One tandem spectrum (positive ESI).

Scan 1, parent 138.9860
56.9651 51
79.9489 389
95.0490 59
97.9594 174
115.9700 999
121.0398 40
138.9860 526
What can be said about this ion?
Likely inorganic or metal-containing ion. A better scan would help confirm this. Elutes at 7.0 min.

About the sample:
Mass spectrometer: Q Exactive
Run type: blank
Method: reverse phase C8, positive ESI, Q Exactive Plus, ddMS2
Project: Mice GIMap Large-Intestine Positive
